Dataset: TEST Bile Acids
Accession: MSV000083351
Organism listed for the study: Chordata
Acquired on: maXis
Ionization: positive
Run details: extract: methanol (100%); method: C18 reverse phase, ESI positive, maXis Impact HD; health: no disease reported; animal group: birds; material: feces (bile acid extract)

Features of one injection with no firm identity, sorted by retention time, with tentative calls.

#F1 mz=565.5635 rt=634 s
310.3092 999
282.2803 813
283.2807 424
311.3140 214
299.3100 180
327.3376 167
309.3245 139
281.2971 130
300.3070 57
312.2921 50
Best ion formula, uncertain: C36H73N2O2+. This spectrum alone may not be enough to confirm it.

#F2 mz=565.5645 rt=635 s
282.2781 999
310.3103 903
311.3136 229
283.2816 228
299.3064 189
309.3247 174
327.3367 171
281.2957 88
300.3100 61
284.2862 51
[M+H]+ of C36H72N2O2; probably N-[2-(hexadecanoylamino)ethyl]octadecanamide, CCCCCCCCCCCCCCCCCC(=O)NCCNC(=O)CCCCCCCCCCCCCCC or a near isomer. Class: Fatty Acyls. Estimated probability 0.73.
Peak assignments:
- 327.3367: C20H43N2O+
- 310.3103: C20H40NO+
- 299.3064: C18H39N2O+
- 282.2781: C18H36NO+
- 281.2957: C18H37N2+
Candidates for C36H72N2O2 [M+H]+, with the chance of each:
- 73% N-[2-(hexadecanoylamino)ethyl]octadecanamide, CCCCCCCCCCCCCCCCCC(=O)NCCNC(=O)CCCCCCCCCCCCCCC
- 27% something else

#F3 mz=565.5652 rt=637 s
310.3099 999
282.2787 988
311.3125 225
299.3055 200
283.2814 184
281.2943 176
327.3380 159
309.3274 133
[M+H]+ of C36H72N2O2; probably N-[2-(hexadecanoylamino)ethyl]octadecanamide, CCCCCCCCCCCCCCCCCC(=O)NCCNC(=O)CCCCCCCCCCCCCCC or a near isomer. Class: Fatty Acyls. Estimated probability 0.73.
Peak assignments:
- 327.3380: C20H43N2O+
- 310.3099: C20H40NO+
- 309.3274: C20H41N2+
- 299.3055: C18H39N2O+
- 282.2787: C18H36NO+
- 281.2943: C18H37N2+
Candidates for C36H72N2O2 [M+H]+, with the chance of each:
- 73% N-[2-(hexadecanoylamino)ethyl]octadecanamide, CCCCCCCCCCCCCCCCCC(=O)NCCNC(=O)CCCCCCCCCCCCCCC
- 27% something else

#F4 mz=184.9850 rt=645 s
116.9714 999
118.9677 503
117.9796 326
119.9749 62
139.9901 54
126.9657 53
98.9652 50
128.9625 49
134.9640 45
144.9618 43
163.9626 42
Reads as inorganic or metal-containing ion. Estimated probability 0.80.

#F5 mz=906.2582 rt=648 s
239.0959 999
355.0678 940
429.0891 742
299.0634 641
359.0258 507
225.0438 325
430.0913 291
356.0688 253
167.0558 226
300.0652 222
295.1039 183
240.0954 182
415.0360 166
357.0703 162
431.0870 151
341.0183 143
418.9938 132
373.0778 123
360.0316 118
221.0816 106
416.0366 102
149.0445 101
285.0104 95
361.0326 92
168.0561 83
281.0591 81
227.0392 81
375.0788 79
Reads as siloxane background ion. Estimated probability 0.95.

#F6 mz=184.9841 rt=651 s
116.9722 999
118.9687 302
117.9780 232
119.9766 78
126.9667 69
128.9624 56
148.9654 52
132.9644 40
Reads as inorganic or metal-containing ion. Estimated probability 0.80.

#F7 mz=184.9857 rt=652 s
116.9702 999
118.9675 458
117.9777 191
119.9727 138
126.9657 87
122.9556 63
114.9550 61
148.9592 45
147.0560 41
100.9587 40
Reads as inorganic or metal-containing ion. Estimated probability 0.80.

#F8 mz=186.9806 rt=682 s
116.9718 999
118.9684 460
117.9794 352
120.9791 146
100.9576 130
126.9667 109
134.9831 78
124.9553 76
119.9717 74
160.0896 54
Reads as inorganic or metal-containing ion. Estimated probability 0.80.

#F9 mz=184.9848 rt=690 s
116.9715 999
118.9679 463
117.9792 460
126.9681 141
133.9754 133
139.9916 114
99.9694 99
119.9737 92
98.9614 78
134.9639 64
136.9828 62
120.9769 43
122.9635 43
Reads as inorganic or metal-containing ion. Estimated probability 0.80.

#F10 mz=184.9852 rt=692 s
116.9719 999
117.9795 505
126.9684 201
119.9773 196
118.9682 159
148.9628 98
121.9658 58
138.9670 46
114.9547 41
Reads as inorganic or metal-containing ion. Estimated probability 0.80.

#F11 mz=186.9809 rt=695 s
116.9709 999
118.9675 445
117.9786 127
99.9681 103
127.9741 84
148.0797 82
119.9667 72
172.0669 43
Reads as inorganic or metal-containing ion. Estimated probability 0.80.

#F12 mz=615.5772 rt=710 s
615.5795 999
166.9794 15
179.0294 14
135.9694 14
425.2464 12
Best ion formula, uncertain: C38H76N2NaO2+. Another ion of the same compound would help confirm this.

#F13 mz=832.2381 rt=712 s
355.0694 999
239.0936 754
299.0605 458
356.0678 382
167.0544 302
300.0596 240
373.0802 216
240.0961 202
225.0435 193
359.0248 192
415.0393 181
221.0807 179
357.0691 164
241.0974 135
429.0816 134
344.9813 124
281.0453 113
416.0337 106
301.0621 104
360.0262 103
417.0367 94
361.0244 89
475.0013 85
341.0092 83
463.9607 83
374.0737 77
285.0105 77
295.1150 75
Reads as siloxane background ion. Estimated probability 0.95.

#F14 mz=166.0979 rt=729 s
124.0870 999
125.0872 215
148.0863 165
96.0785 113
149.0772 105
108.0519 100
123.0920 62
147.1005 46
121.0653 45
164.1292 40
C8H12N3O+; most likely C8H11N3O as [M+H]+. No structure assigned. Estimated probability 0.77.
Peak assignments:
- 148.0863: C8H10N3+ loss of H2O
- 124.0870: C6H10N3+ loss of C2H2O
- 123.0920: C7H11N2+ loss of HNCO
Candidates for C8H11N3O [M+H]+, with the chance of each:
- 6% N-(2,4-diaminophenyl)acetamide, CC(=O)Nc1ccc(N)cc1N
- 5% CC(=O)Nc1ccc(C)c(N)n1 (in silico)
- 4% CC(=O)Nc1nc(N)ccc1C (in silico)
- 4% CC(=O)Nc1cc(C)cc(N)n1 (in silico)
- 81% something else

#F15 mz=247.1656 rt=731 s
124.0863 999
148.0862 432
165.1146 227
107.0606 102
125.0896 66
Best ion formula, uncertain: C12H19N6+. Estimated probability 0.74.
Peak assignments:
- 148.0862: C8H10N3+ loss of C4H9N3
- 124.0863: C6H10N3+
- 107.0606: C6H7N2+

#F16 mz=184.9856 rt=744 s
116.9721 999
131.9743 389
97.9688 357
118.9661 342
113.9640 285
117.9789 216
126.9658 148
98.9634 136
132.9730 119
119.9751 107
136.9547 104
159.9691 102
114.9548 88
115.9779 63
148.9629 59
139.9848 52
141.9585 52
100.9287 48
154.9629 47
Reads as inorganic or metal-containing ion. Estimated probability 0.80.

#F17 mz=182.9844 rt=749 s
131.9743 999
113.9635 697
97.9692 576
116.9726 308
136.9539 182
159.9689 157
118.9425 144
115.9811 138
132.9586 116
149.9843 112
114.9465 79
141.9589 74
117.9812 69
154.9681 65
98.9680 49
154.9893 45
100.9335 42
Reads as inorganic or metal-containing ion. Estimated probability 0.80.

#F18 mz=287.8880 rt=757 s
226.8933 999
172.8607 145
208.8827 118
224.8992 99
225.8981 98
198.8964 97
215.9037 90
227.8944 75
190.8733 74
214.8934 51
Reads as inorganic or metal-containing ion. Estimated probability 0.80.

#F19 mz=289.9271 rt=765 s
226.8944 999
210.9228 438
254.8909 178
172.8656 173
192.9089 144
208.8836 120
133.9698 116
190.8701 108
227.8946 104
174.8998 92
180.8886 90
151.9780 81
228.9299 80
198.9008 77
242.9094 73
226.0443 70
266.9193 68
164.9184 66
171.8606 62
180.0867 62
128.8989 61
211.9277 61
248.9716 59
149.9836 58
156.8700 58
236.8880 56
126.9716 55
Reads as inorganic or metal-containing ion. Estimated probability 0.65.

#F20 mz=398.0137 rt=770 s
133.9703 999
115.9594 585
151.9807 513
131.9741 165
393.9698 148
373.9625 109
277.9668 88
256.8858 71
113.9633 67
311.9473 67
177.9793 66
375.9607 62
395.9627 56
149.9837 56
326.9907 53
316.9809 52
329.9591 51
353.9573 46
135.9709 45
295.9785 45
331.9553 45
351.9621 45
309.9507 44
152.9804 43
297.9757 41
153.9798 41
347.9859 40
Reads as inorganic or metal-containing ion. Estimated probability 0.80.

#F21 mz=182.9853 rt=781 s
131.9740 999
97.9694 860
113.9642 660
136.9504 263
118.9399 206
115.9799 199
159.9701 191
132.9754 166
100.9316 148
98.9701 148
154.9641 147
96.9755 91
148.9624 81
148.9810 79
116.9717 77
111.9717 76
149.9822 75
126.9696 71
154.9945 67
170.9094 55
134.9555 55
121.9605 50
Reads as inorganic or metal-containing ion. Estimated probability 0.80.
